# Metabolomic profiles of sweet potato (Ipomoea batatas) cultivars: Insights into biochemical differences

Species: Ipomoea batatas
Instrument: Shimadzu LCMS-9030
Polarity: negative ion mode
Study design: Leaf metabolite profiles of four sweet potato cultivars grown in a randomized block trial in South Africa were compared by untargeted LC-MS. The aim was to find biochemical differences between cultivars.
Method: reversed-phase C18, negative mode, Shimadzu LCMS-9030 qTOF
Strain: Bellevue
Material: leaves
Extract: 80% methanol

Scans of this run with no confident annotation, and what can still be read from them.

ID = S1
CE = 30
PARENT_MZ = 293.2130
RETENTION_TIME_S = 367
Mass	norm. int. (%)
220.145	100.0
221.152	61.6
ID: Tentative composition C18H29O3-. May be an in-source fragment.

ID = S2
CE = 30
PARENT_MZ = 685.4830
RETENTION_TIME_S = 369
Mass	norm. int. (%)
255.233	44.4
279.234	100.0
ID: C38H70O8P-; most likely C38H71O8P as [M-H]-. No structure assigned. Likely class: Glycerophospholipids.
Possible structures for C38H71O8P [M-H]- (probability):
- 0.30 CCCCCC=CCC=CCCCCCCCC(=O)OC(COC(=O)CCCCCCCCCCCCCCC)COP(=O)(O)OC
- 0.04 CCCCCC=CCC=CCCCCCCCC(=O)OCC(COP(=O)(O)OC)OC(=O)CCCCCCCCCCCCCCC (in silico)
- 0.66 other
Peak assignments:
- 255.233 C16H31O2-
- 279.234 C18H31O2-

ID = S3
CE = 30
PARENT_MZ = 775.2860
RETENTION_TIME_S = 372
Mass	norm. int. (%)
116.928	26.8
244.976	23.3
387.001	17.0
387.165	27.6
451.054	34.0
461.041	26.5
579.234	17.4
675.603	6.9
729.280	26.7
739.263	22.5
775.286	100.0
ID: Losses from the precursor: 2 H2O to 739.263, CH2O2 to 729.280.

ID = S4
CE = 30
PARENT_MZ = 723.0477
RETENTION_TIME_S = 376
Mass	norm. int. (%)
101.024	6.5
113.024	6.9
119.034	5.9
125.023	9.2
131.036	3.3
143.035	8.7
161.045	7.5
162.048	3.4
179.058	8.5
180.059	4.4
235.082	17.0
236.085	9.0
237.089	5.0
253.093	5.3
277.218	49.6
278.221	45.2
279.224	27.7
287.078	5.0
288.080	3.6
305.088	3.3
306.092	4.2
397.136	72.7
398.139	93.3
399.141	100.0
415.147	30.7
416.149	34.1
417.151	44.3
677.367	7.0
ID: Fragments with one fitting formula: 113.024 C5H5O3-, 101.024 C4H5O3-. The spectrum may be mixed.

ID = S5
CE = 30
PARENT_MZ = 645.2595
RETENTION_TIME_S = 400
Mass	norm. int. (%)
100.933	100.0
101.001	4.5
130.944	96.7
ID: Tentative composition C28H46NaO13S-. Another ion of the same compound would help confirm this. Some main peaks are unassigned, so the spectrum may be mixed.

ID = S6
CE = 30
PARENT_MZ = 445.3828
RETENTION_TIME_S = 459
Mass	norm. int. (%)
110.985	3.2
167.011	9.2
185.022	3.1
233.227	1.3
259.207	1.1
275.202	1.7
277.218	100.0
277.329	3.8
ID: Reads as multiply charged ion. Another ion of the same compound would help confirm this. The spectrum may be mixed.

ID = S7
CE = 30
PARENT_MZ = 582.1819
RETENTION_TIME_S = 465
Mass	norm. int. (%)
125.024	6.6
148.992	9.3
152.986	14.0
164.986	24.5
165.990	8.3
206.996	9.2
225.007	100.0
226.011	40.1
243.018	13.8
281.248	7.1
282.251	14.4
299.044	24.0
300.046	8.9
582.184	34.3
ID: Fragments with one fitting formula: 125.024 C6H5O3-. Formula candidates: C30H32NO9S- (88% of fragment height). The spectrum may be mixed.

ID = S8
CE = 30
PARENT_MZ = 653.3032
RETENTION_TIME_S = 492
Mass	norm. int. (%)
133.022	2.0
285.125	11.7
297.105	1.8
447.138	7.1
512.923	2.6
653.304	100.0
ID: Formula candidates: C40H46O6P- (84% of fragment height).

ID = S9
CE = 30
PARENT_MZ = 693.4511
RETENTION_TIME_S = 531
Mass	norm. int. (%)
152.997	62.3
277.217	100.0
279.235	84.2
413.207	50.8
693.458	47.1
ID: Composition C39H66O8P-; not identified further. This scan alone may not settle the call.
Peak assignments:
- 152.997 C3H6O5P-
- 277.217 C18H29O2-

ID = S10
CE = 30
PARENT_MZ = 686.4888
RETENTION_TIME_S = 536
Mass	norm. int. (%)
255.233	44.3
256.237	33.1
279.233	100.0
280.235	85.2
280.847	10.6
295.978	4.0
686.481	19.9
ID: Likely CCCCCC=CCC=CCCCCCCCC(=O)OC(COC(=O)CCCCCCCCCCCCCCC)COP(=O)(O)OC or a close isomer (C38H71O8P, [M-H]-). What was isolated is the M+1 isotope of that ion.

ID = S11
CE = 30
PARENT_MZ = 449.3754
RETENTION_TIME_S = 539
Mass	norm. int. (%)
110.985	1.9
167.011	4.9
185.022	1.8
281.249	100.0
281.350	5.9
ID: Formula candidates: C27H49N2O3- (57% of fragment height). The spectrum may be mixed.

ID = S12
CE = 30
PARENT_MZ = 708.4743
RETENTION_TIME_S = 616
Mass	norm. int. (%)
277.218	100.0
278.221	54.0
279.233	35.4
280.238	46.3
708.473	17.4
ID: [M-H]- of C40H69O8P; a weak lead is CCC=CCC=CCC=CCC=CCCCCC(=O)OC(COC(=O)CCCCCCCC=CCCCCCCCC)COP(=O)(O)OC or something close to it. What was isolated is the M+1 isotope of that ion.

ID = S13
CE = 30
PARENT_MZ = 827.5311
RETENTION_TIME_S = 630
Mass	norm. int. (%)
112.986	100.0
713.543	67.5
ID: Tentative composition C46H74F3O9-. Another ion of the same compound would help confirm this.
Peak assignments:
- 112.986 C2F3O2-

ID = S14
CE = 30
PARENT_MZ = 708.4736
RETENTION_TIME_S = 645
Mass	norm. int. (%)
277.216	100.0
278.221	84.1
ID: Tentative composition C40H68O8P-. What was isolated is the M+1 isotope of that ion.
